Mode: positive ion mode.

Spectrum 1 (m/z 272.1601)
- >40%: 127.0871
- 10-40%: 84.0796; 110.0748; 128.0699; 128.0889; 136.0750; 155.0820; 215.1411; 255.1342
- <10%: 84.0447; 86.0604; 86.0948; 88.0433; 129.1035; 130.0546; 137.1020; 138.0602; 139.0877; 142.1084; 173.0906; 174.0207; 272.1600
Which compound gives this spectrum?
Ion formula C12H22N3O4+; adduct and structure open. This scan alone may not settle the call. (p = 0.97). Retention 59 s.
Peaks: 84.0447: C4H6NO+; 86.0604: C4H8NO+; 127.0871: C6H11N2O+; 128.0699: C6H10NO2+; 136.0750: C8H10NO+; 155.0820: C7H11N2O2+; 255.1342: C12H19N2O4+ (NH3 lost); 272.1600: C12H22N3O4+ (precursor)
Possible structures for C12H21N3O4 [M+H]+ (probability): 0.20 Gly-Pro-Val, CC(C)C(NC(=O)C1CCCN1C(=O)CN)C(=O)O; 0.80 other

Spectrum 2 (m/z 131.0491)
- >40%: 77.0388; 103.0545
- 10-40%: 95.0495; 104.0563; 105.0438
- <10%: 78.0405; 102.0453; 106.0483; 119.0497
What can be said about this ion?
Ion formula C9H7O+; adduct and structure open. This scan alone may not settle the call. (p = 0.98). Retention 65 s.
Peaks: 77.0388: C6H5+ (C3H2O lost); 103.0545: C8H7+ (CO lost)

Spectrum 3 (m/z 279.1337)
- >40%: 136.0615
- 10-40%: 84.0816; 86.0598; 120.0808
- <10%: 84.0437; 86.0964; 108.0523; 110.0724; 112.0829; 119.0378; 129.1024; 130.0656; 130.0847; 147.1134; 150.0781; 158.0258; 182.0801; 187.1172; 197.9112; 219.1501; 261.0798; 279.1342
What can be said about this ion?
Best ion formula, uncertain: C14H19N2O4+. This scan alone may not settle the call. Retention 66 s.

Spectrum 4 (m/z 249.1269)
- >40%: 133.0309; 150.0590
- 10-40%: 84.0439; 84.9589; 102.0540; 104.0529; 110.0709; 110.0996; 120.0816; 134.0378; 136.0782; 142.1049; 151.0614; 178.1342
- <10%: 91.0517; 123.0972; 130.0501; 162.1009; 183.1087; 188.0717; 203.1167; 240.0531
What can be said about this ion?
C10H21N2O3S+; most likely C10H20N2O3S as [M+H]+. No structure assigned. Likely class: Carboxylic acids and derivatives. (p = 0.72). Retention 67 s.
Peaks: 84.0439: C4H6NO+; 102.0540: C4H8NO2+; 104.0529: C4H10NS+; 120.0816: C8H10N+; 130.0501: C5H8NO3+; 133.0309: C5H9O2S+; 136.0782: C5H14NOS+; 150.0590: C5H12NO2S+ (C5H9NO lost)
Possible structures for C10H20N2O3S [M+H]+ (probability): 0.12 2-(butan-2-ylcarbamoylamino)-4-methylsulfanylbutanoic acid, CCC(C)NC(=O)NC(CCSC)C(=O)O; 0.06 CCNCCC(=O)NC(CCSC)C(=O)O; 0.04 CSCCC(NC(=O)NCC(C)C)C(=O)O; 0.04 2-(butylcarbamoylamino)-4-methylsulfanylbutanoic acid, CCCCNC(=O)NC(CCSC)C(=O)O; 0.74 other

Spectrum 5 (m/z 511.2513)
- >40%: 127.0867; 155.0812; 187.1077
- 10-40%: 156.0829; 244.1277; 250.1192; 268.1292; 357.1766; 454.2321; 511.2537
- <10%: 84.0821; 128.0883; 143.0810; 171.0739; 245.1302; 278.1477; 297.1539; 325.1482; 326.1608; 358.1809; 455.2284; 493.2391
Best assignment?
Tentatively CC(NC(=O)C1CCCN1C(=O)CNC(=O)C1CC(O)CN1C(=O)C1CCCN1C(=O)CN)C(=O)O or a related isomer (C22H34N6O8, [M+H]+). Likely class: Polypeptides. (p = 0.55). Retention 68 s.
Peaks: 127.0867: C6H11N2O+; 143.0810: C6H11N2O2+; 155.0812: C7H11N2O2+; 187.1077: C8H15N2O3+; 250.1192: C12H16N3O3+; 268.1292: C12H18N3O4+; 326.1608: C16H24NO6+; 357.1766: C15H25N4O6+; 454.2321: C20H32N5O7+ (C2H3NO lost); 493.2391: C22H33N6O7+ (H2O lost); 511.2537: C22H35N6O8+ (precursor)
Possible structures for C22H34N6O8 [M+H]+ (probability): 0.55 CC(NC(=O)C1CCCN1C(=O)CNC(=O)C1CC(O)CN1C(=O)C1CCCN1C(=O)CN)C(=O)O; 0.45 other

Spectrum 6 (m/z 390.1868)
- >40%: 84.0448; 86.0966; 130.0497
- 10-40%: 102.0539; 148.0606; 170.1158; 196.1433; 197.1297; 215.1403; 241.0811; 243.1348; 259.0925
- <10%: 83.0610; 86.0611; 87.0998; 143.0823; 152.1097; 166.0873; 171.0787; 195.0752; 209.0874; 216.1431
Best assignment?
Tentatively Leu-Glu-Glu, CC(C)CC(N)C(=O)NC(CCC(=O)O)C(=O)NC(CCC(=O)O)C(=O)O or a related isomer (C16H27N3O8, [M+H]+). (p = 0.52). Retention 68 s.
Peaks: 83.0610: C4H7N2+; 84.0448: C4H6NO+; 86.0966: C5H12N+; 130.0497: C5H8NO3+; 143.0823: C6H11N2O2+; 148.0606: C5H10NO4+; 195.0752: C9H11N2O3+; 196.1433: C10H18N3O+; 215.1403: C10H19N2O3+; 241.0811: C10H13N2O5+; 243.1348: C11H19N2O4+; 259.0925: C10H15N2O6+
Possible structures for C16H27N3O8 [M+H]+ (probability): 0.40 Leu-Glu-Glu, CC(C)CC(N)C(=O)NC(CCC(=O)O)C(=O)NC(CCC(=O)O)C(=O)O; 0.06 Ile-Glu-Glu, CCC(C)C(N)C(=O)NC(CCC(=O)O)C(=O)NC(CCC(=O)O)C(=O)O; 0.54 other

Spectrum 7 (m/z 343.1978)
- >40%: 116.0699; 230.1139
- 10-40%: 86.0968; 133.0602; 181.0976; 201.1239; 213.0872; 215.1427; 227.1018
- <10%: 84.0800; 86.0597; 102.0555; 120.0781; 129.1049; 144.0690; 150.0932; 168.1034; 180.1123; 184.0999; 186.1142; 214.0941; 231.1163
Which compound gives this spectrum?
By mass alone: 116.0699 C5H10NO2+, 102.0555 C4H8NO2+, 86.0968 C5H12N+, 84.0800 C5H10N+. Tentative formulas, best first: C15H27N4O5+, score 0.24. Retention 69 s.

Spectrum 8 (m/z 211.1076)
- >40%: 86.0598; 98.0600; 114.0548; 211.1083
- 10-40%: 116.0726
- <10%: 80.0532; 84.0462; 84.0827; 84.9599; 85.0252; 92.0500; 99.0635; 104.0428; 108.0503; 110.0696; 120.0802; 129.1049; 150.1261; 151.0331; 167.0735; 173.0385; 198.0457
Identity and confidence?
C10H15N2O3+; most likely C10H14N2O3 as [M+H]+. No structure assigned. This scan alone may not settle the call. (p = 0.73). Retention 69 s.
Peaks: 86.0598: C4H8NO+; 92.0500: C6H6N+; 98.0600: C5H8NO+; 114.0548: C5H8NO2+ (C5H7NO lost); 120.0802: C8H10N+ (C2H5NO3 lost); 211.1083: C10H15N2O3+ (precursor)
Possible structures for C10H14N2O3 [M+H]+ (probability): 0.12 Cyclic-Pro-hyp, O=C1C2CC(O)CN2C(=O)C2CCCN12; 0.88 other

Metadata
Source: Prevotella denticola
Mass spectrometer: maXis
Study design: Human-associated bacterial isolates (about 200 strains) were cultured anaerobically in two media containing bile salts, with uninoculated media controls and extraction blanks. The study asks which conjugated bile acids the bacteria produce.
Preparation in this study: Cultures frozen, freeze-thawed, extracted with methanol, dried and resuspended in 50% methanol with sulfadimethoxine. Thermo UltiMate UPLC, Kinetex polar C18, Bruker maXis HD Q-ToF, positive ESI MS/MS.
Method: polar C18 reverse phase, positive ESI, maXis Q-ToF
Strain: Prevotella denticola F0289, Oral Taxon 291
Material: bacterial culture
Medium: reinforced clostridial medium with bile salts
Time: 72 h anaerobic incubation
Extract: methanol
Data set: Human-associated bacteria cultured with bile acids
